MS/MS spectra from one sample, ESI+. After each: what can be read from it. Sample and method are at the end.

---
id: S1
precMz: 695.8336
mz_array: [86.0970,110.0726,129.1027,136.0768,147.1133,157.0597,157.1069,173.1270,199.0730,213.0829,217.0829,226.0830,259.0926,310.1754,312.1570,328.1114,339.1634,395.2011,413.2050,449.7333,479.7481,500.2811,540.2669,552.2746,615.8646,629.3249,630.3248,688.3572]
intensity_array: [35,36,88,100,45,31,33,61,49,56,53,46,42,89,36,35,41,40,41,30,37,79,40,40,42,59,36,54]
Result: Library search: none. No confident formula. Neutral losses: HPO3 to 615.8646. Low-mass fragments fit 86.0970 C5H12N+. Possible markers: 86.0970 (leucine or isoleucine immonium). It comes off at 3.4 min.

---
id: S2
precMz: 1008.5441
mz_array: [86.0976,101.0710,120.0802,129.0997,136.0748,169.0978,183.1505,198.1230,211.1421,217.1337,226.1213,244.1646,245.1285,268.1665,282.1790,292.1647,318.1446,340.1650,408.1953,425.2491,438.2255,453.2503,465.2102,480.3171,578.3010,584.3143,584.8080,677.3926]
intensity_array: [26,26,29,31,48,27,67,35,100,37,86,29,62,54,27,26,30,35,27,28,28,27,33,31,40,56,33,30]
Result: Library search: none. No confident formula. Low-mass fragments fit 101.0710 C4H9N2O+, 86.0976 C5H12N+. Possible markers: 86.0976 (leucine or isoleucine immonium). It comes off at 4.8 min.

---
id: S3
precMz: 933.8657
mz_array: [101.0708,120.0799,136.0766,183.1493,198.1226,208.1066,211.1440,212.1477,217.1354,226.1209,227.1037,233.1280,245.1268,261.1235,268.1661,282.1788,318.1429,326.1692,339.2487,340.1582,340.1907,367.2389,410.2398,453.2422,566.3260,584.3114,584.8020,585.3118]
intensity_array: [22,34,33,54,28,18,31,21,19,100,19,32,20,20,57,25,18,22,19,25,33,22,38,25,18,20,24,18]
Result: Best ion formula, uncertain: C59H114NO6+. The selected precursor is its M+1 isotope peak. It comes off at 4.8 min.

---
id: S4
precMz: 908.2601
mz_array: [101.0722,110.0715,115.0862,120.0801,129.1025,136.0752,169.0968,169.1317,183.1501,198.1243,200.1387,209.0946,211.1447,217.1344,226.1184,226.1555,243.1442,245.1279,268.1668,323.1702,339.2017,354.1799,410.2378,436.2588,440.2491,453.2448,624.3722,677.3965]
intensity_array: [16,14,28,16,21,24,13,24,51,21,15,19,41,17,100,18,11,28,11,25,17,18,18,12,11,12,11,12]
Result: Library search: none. No confident formula. Low-mass fragments fit 115.0862 C5H11N2O+, 101.0722 C4H9N2O+. It comes off at 4.9 min.

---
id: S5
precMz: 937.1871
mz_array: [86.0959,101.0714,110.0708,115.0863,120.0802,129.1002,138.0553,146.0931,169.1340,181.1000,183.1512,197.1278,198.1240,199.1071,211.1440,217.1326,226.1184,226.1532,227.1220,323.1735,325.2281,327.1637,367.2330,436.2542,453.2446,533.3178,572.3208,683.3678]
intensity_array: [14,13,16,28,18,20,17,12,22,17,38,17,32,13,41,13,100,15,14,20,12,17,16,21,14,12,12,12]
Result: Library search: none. No confident formula. Low-mass fragments fit 115.0863 C5H11N2O+, 101.0714 C4H9N2O+, 86.0959 C5H12N+. It comes off at 5.0 min.

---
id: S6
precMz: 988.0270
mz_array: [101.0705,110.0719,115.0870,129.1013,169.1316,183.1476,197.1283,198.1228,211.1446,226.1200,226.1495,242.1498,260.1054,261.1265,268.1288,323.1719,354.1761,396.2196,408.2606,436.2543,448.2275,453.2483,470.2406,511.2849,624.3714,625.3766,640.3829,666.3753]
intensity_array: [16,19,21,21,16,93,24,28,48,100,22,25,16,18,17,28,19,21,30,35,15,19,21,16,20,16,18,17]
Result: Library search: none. No confident formula. Low-mass fragments fit 115.0870 C5H11N2O+, 101.0705 C4H9N2O+. It comes off at 5.1 min.

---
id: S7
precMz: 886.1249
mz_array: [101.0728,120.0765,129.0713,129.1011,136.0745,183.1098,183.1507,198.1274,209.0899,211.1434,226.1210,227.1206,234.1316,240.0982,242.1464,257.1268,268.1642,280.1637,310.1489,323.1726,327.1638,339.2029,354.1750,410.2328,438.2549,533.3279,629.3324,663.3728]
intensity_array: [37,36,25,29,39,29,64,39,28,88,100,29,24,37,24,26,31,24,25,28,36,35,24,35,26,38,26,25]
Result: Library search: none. No confident formula. Low-mass fragments fit 101.0728 C4H9N2O+. It comes off at 5.1 min.

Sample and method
Species: Homo sapiens
Acquired on: maXis
Study design: Untargeted LC-MS metabolomics of human breast milk samples to detect maternal drugs and dietary compounds in milk. The runs are milk samples from mothers plus blanks; there is no experimental group design.
Method: RPLC positive mode, maXis impact HD
Material: breast milk
Dataset: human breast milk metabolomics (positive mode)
